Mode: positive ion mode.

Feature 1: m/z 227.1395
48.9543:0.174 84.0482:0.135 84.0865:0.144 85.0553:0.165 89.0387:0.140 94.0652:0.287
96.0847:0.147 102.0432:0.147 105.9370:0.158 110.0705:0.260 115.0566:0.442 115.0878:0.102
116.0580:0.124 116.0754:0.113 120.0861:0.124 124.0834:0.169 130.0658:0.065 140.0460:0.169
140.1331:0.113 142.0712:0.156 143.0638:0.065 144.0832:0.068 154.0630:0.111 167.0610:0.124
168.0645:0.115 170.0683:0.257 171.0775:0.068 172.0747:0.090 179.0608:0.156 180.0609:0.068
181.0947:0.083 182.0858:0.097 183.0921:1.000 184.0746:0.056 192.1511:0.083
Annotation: Best ion formula, uncertain: C11H19N2O3+. The call may need more than this one scan. Much of the strong signal is not assigned to this ion. Elutes at 180 s.

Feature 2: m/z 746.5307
115.0796:0.188 117.0902:0.493(C6H13O2+) 133.0872:0.156 133.1032:0.139 157.0991:0.173 168.0722:0.139
175.1357:0.252 177.1443:0.141 184.0751:1.000(C12H10NO+) 185.0702:0.144 186.1243:0.463 187.1311:0.173
213.1699:0.146 233.1733:0.292(C12H25O4+) 273.2081:0.161 337.2677:0.158 339.2878:0.153(C21H39O3+) 389.2581:0.153
445.2972:0.171 460.1168:0.156 487.2374:0.161 506.3349:0.153 561.0750:0.178 563.3773:0.139
602.2747:0.168 602.4942:0.171 603.4156:0.166 603.5311:0.948 603.6298:0.156 604.5347:0.572
605.5469:0.790 606.5613:0.141 607.5597:0.186 608.4125:0.141 723.5312:0.146 736.4802:0.149
Annotation: Best ion formula, uncertain: C40H77NO9P+. Confidence 0.54. Elutes at 581 s.

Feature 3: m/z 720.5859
110.1206:0.087 135.1173:0.071(C10H15+) 168.0608:0.078 184.0737:1.000(C5H15NO4P+) 185.0817:0.157(C9H13O4+) 186.0773:0.072
239.2346:0.052 239.2715:0.057(C17H35+) 264.2760:0.067 280.2577:0.056 292.3011:0.056(C20H38N+) 308.3043:0.057
313.2624:0.082 314.2835:0.096(C22H36N+) 328.3178:0.082 335.9216:0.056 360.1561:0.070 371.0184:0.079
393.2941:0.060 523.3058:0.060 527.2603:0.052 539.5409:0.056(C35H71O3+ loss of C5H12NO4P) 549.4718:0.063 551.5006:0.074(C35H67O4+ loss of C5H16NO3P)
575.5129:0.067 576.4622:0.079 576.5625:0.068 577.5186:0.143(C37H69O4+ loss of C3H14NO3P) 578.5234:0.296(C33H73NO4P+ loss of C7H10O3) 578.6072:0.074
579.5366:0.086(C37H71O4+ loss of C3H12NO3P) 580.5357:0.060 581.5228:0.076 597.2451:0.067 678.5103:0.055 718.0974:0.052
Annotation: Probably PC O-32:0, C40H82NO7P, as [M+H]+. Confidence 0.74. Elutes at 531 s.

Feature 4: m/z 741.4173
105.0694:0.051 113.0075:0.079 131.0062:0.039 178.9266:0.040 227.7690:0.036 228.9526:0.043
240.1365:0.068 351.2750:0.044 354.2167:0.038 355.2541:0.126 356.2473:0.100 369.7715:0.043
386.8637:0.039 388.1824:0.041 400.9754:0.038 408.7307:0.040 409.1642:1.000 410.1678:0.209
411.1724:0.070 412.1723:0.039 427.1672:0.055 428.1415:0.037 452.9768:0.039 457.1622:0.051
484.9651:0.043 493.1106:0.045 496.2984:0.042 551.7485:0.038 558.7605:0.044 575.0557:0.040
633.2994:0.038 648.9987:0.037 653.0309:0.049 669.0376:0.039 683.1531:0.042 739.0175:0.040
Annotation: Unassigned. Elutes at 337 s.

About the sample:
Species named by the depositors: Homo sapiens
Acquired on: maXis
Preparation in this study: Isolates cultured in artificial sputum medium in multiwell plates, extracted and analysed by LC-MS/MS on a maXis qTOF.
Medium: artificial sputum medium
Material: culture
Study: CF Strains ASM Media
Keywords: Cystic Fibrosis, isolates, pathogen
